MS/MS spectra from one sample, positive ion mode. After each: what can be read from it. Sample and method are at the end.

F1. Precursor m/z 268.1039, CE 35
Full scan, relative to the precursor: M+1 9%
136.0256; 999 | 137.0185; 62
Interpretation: [M+H]+ of C10H13N5O4; a weak lead is Adenosine, Nc1ncnc2c1ncn2C1OC(CO)C(O)C1O or something close to it. This scan alone may not settle the call. Estimated probability 0.58. RT = 847 s.
Structure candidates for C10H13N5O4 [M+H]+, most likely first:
  Adenosine, Nc1ncnc2c1ncn2C1OC(CO)C(O)C1O: 0.40
  other: 0.60

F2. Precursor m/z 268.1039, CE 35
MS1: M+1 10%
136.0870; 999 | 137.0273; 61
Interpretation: [M+H]+ of C10H13N5O4; a weak lead is Adenosine, Nc1ncnc2c1ncn2C1OC(CO)C(O)C1O or something close to it. This scan alone may not settle the call. Estimated probability 0.58. RT = 848 s.
Structure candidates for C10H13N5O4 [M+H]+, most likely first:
  Adenosine, Nc1ncnc2c1ncn2C1OC(CO)C(O)C1O: 0.40
  other: 0.60
Peak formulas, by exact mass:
  136.0870: C7H10N3+

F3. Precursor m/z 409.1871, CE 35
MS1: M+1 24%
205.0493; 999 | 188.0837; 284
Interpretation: [2M+H]+ of C11H12N2O2; a weak lead is Tryptophan, NC(Cc1c[nH]c2ccccc12)C(=O)O or something close to it. This ion alone may not settle the call. Estimated probability 0.57. RT = 1430 s

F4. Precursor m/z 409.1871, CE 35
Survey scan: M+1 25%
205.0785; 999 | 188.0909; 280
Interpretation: Ion formula probably C22H25N4O4+. This ion alone may not settle the call. Some main peaks are unassigned, so the spectrum may be mixed. RT = 1431 s

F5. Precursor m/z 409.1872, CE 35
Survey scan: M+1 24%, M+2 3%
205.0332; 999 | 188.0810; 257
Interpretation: Ion formula probably C22H25N4O4+. This ion alone may not settle the call. Some main peaks are unassigned, so the spectrum may be mixed. RT = 1432 s

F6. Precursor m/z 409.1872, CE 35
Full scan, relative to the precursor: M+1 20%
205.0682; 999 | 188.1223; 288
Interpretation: Ion formula probably C22H25N4O4+. This ion alone may not settle the call. Some main peaks are unassigned, so the spectrum may be mixed. RT = 1432 s

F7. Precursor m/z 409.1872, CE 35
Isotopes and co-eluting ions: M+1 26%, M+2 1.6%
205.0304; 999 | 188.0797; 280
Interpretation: [2M+H]+ of C11H12N2O2; a weak lead is Tryptophan, NC(Cc1c[nH]c2ccccc12)C(=O)O or something close to it. This ion alone may not settle the call. Estimated probability 0.55. RT = 1433 s

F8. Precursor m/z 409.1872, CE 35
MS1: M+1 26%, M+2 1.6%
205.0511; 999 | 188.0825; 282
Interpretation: [2M+H]+ of C11H12N2O2; a weak lead is Tryptophan, NC(Cc1c[nH]c2ccccc12)C(=O)O or something close to it. This ion alone may not settle the call. Estimated probability 0.56. RT = 1434 s.
Peak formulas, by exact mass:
  188.0825: C10H10N3O+

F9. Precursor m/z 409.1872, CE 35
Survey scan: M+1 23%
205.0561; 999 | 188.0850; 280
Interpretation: Ion formula probably C22H25N4O4+. This ion alone may not settle the call. Some main peaks are unassigned, so the spectrum may be mixed. RT = 1435 s

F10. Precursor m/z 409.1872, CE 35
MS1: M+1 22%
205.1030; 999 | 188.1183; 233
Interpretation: [2M+H]+ of C11H12N2O2; a weak lead is Tryptophan, NC(Cc1c[nH]c2ccccc12)C(=O)O or something close to it. This ion alone may not settle the call. Estimated probability 0.59. RT = 1436 s.
Peak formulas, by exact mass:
  188.1183: C11H14N3+
  205.1030: C16H13+

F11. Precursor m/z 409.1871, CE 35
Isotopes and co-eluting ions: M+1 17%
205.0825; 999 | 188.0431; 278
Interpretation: Ion formula probably C22H25N4O4+. This ion alone may not settle the call. Some main peaks are unassigned, so the spectrum may be mixed. RT = 1437 s

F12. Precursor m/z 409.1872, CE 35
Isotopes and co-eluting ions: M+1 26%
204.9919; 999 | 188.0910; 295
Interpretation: Ion formula probably C22H25N4O4+. This ion alone may not settle the call. Some main peaks are unassigned, so the spectrum may be mixed. RT = 1438 s

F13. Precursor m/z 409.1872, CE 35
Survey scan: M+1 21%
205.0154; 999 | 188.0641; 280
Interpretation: [2M+H]+ of C11H12N2O2; a weak lead is Tryptophan, NC(Cc1c[nH]c2ccccc12)C(=O)O or something close to it. This ion alone may not settle the call. Estimated probability 0.59. RT = 1439 s

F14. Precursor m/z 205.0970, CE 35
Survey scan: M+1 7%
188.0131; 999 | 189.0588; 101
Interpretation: Ion formula probably C11H13N2O2+. This scan alone may not settle the call. Some main peaks are unassigned, so the spectrum may be mixed. RT = 1442 s

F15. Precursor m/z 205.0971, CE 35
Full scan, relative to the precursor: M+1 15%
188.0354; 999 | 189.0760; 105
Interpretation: Ion formula probably C11H13N2O2+. This scan alone may not settle the call. Some main peaks are unassigned, so the spectrum may be mixed. RT = 1443 s

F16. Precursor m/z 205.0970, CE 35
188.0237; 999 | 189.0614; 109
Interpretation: Ion formula probably C11H13N2O2+. This scan alone may not settle the call. Some main peaks are unassigned, so the spectrum may be mixed. RT = 1444 s

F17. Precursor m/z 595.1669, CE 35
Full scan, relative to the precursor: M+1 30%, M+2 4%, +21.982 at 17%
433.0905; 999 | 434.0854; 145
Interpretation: Ion formula probably C27H31O15+. This scan alone may not settle the call. Estimated probability 0.74. RT = 1455 s.
Peak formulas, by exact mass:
  433.0905: C24H17O8+

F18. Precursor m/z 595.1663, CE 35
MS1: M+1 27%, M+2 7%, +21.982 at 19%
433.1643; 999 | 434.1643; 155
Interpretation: Ion formula probably C27H31O15+. This scan alone may not settle the call. Estimated probability 0.74. RT = 1456 s

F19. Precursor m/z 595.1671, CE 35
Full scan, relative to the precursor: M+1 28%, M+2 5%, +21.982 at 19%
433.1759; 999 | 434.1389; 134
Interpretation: Ion formula probably C27H31O15+. This scan alone may not settle the call. Some main peaks are unassigned, so the spectrum may be mixed. RT = 1457 s

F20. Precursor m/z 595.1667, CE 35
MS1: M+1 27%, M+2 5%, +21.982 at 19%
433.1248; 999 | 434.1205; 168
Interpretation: Ion formula probably C27H31O15+. Estimated probability 0.75. RT = 1458 s.
Peak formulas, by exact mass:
  433.1248: C25H21O7+

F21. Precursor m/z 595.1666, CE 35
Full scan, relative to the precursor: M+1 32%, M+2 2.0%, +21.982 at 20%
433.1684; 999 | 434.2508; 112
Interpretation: Ion formula probably C27H31O15+. This scan alone may not settle the call. RT = 1475 s

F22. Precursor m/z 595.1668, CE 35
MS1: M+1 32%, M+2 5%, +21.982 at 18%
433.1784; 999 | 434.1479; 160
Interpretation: Ion formula probably C27H31O15+. This scan alone may not settle the call. Some main peaks are unassigned, so the spectrum may be mixed. RT = 1476 s

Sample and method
Listed for the study as a whole: Lotus japonicus, blank sample
Mass spectrometer: LTQ-FT (Thermo Fisher Scientific)
This injection: tissue: flower; ecotype: MG-20; organism: Lotus japonicus
Title: Lotus japonicus flower metabolite analysis
